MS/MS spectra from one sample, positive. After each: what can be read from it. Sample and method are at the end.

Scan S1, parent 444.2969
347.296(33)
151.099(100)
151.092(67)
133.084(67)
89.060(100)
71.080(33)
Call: Composition C20H46NO7S+; not identified further. This scan alone may not settle the call. The spectrum may be mixed. Eluted at 25 s.
Peak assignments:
  89.060 C4H9O2+

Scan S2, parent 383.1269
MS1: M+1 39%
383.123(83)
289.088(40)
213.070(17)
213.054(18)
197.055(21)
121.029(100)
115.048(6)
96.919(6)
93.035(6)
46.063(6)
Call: Ranked ion formulas (unconfirmed): C17H23N2O6S+ (score 0.19, explains 72%). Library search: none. Eluted at 7 s.

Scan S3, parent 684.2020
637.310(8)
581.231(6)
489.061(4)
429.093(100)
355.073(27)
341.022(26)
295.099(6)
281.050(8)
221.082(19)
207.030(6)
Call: Reads as siloxane background ion. Eluted at 28 s.

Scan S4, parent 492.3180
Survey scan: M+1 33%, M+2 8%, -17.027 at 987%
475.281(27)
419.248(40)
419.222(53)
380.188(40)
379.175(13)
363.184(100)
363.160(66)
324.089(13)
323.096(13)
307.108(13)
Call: Tentative composition C28H47NO4P+. This scan alone may not settle the call. Some main peaks are unassigned, so the spectrum may be mixed. Eluted at 26 s.

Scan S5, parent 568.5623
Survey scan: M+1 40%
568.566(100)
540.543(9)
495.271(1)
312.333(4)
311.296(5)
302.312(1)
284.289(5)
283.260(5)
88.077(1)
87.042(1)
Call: Composition C36H74NO3+; not identified further. This scan alone may not settle the call. Eluted at 30 s.
Peak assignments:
  87.042 C4H7O2+
  311.296 C20H39O2+
  568.566 C36H74NO3+ precursor

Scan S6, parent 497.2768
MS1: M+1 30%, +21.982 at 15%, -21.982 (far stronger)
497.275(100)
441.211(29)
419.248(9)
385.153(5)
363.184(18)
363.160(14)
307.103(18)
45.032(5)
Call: Composition C28H43NaO4P+; not identified further. This ion alone may not settle the call. Eluted at 24 s.

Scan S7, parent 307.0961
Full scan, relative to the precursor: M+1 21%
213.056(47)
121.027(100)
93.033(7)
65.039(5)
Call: C19H15O4+; most likely C19H14O4 as [M+H]+. No structure assigned. Eluted at 12 s.
Possible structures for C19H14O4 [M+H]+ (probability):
  O=C(c1ccc(O)cc1)c1ccc(O)cc1-c1ccc(O)cc1 (0.12)
  something else (0.88)
Peak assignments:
  65.039 C5H5+
  93.033 C6H5O+
  121.027 C7H5O2+
  213.056 C13H9O3+ (C6H6O lost)

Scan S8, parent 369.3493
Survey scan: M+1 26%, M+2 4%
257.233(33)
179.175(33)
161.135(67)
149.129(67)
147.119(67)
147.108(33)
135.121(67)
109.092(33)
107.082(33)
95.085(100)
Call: Tentative composition C27H45+. Some main peaks are unassigned, so the spectrum may be mixed. Eluted at 25 s.

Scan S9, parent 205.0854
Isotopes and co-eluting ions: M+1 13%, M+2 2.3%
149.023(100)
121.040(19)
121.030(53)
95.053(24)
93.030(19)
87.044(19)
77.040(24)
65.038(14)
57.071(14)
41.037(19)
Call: Composition C12H13O3+; not identified further. Some main peaks are unassigned, so the spectrum may be mixed. Eluted at 29 s.

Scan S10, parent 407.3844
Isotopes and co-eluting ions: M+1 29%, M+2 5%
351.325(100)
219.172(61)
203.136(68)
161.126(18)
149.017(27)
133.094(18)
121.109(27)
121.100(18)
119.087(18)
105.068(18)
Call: No confident formula. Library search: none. Eluted at 28 s.

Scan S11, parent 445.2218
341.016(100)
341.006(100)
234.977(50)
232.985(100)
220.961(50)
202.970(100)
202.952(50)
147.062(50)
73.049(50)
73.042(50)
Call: Tentative composition C20H38NaO7S+. This ion alone may not settle the call. Some main peaks are unassigned, so the spectrum may be mixed. The spectrum may be mixed. Eluted at 22 s.

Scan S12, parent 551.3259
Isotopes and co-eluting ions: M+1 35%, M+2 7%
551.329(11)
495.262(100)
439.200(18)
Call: C34H48O4P+; most likely C34H47O4P as [M+H]+. No structure assigned. Eluted at 27 s.
Possible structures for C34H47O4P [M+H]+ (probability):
  bis(2,4-ditert-butylphenyl) phenyl phosphate, CC(C)(C)c1ccc(OP(=O)(Oc2ccccc2)Oc2ccc(C(C)(C)C)cc2C(C)(C)C)c(C(C)(C)C)c1 (0.28)
  CC(C)(C)c1ccc(OP(=O)(Oc2ccc(C(C)(C)C)cc2)Oc2ccc(C(C)(C)C)cc2C(C)(C)C)cc1 (in silico) (0.03)
  something else (0.69)
Peak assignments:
  439.200 C26H32O4P+
  495.262 C30H40O4P+ (C4H8 lost)
  551.329 C34H48O4P+ precursor

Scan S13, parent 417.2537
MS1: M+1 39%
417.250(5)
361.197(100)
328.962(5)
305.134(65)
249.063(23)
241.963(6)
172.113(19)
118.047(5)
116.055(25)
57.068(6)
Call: Composition C25H38O3P+; not identified further. This scan alone may not settle the call. Some main peaks are unassigned, so the spectrum may be mixed. Eluted at 28 s.

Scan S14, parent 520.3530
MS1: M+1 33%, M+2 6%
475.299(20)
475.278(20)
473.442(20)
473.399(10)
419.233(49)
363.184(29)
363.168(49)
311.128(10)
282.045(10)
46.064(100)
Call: By mass alone: 46.064 C2H8N+. Ranked ion formulas (unconfirmed): C32H46N3O3+ (score 0.09, explains 77%). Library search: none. Eluted at 25 s.

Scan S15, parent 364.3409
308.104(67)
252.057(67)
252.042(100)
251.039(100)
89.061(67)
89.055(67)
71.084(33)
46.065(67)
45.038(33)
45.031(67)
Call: Tentative composition C20H46NO4+. This ion alone may not settle the call. Some main peaks are unassigned, so the spectrum may be mixed. The spectrum may be mixed. Eluted at 25 s.

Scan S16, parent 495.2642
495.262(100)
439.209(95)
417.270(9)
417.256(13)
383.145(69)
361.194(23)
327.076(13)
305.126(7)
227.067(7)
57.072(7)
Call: Composition C30H40O4P+; not identified further. This scan alone may not settle the call. Some main peaks are unassigned, so the spectrum may be mixed. Eluted at 28 s.

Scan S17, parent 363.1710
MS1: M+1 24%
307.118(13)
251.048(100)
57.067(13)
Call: Likely 2-Ethylhexyl diphenyl phosphate, CCCCC(CC)COP(=O)(Oc1ccccc1)Oc1ccccc1 (C20H27O4P, [M+H]+). This scan alone may not settle the call. Eluted at 24 s.
Possible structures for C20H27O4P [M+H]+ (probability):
  2-Ethylhexyl diphenyl phosphate, CCCCC(CC)COP(=O)(Oc1ccccc1)Oc1ccccc1 (0.81)
  octyl diphenyl phosphate, CCCCCCCCOP(=O)(Oc1ccccc1)Oc1ccccc1 (0.04)
  something else (0.15)
Peak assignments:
  251.048 C12H12O4P+

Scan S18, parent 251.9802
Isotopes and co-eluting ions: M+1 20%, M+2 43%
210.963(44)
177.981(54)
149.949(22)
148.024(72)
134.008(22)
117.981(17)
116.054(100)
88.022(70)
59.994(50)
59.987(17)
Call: Precursor loses C2H2O3 to 177.981. No confident formula. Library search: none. Eluted at 30 s.

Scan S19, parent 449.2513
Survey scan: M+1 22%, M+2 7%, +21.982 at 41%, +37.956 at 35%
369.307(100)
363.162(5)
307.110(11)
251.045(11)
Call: Composition C20H42NaO7S+; not identified further. This ion alone may not settle the call. Some main peaks are unassigned, so the spectrum may be mixed. Eluted at 25 s.

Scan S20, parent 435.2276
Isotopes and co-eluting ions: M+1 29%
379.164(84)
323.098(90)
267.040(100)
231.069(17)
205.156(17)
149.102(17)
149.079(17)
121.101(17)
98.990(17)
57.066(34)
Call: Precursor loses C4H8 to 379.164. By mass alone: 121.101 C9H13+. No confident formula. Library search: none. Eluted at 21 s.

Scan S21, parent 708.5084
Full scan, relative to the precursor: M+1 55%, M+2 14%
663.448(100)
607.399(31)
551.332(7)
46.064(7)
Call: Precursor loses C2H7N to 663.448. By mass alone: 46.064 C2H8N+. No confident formula. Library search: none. Eluted at 28 s.

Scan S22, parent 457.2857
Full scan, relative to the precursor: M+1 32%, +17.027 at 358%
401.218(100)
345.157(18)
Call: Composition C28H42O3P+; not identified further. This ion alone may not settle the call. Some main peaks are unassigned, so the spectrum may be mixed. Eluted at 29 s.

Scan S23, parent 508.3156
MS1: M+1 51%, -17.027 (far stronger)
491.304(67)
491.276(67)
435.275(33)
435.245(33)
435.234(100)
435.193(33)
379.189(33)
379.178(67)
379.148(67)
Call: Tentative composition C28H47NO5P+. This ion alone may not settle the call. Some main peaks are unassigned, so the spectrum may be mixed. Eluted at 22 s.

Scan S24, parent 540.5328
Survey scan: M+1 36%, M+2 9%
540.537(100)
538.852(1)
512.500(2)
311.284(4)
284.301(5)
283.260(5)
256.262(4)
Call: Composition C34H70NO3+; not identified further. This scan alone may not settle the call. Eluted at 30 s.

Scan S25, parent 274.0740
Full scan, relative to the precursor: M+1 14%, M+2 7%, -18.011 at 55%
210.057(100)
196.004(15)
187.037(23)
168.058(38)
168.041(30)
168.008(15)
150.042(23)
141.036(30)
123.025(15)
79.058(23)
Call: Precursor loses CH2O2 + H2O to 210.057. No confident formula. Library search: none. Eluted at 23 s.

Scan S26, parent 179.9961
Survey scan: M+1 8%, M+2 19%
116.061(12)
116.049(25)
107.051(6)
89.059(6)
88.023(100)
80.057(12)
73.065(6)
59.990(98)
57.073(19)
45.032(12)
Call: By mass alone: 45.032 C2H5O+. No confident formula. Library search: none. Eluted at 22 s.

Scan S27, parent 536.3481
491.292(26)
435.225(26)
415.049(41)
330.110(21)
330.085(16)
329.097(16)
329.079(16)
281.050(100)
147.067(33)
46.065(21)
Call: By mass alone: 46.065 C2H8N+. No confident formula. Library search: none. The spectrum may be mixed. Eluted at 21 s.

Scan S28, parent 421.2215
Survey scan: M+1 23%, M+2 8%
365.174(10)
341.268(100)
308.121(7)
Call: Tentatively 2-[2-(2-dodecoxyethoxy)ethoxy]ethyl hydrogen sulfate, CCCCCCCCCCCCOCCOCCOCCOS(=O)(=O)O or a related isomer (C18H38O7S, [M+Na]+). This ion alone may not settle the call. Eluted at 26 s.
Peak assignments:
  341.268 C18H38NaO4+ (SO3 lost)

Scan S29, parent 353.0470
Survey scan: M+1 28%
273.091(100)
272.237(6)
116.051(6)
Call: Precursor loses SO3 to 273.091. Ranked ion formulas (unconfirmed): C11H17N2O7S2+ (score 0.08, explains 71%). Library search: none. Eluted at 23 s.

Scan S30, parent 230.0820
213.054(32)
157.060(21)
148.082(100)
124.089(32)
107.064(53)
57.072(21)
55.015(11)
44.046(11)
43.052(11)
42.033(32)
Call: By mass alone: 42.033 C2H4N+. No confident formula. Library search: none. The spectrum may be mixed. Eluted at 20 s.

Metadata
Sample origin: Homo sapiens
Instrument: ABI Sciex 6600 TripleTOF
Genotype: circLARP2 knockout
Strain: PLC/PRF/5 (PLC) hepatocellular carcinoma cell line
Material: Cultured cells
Run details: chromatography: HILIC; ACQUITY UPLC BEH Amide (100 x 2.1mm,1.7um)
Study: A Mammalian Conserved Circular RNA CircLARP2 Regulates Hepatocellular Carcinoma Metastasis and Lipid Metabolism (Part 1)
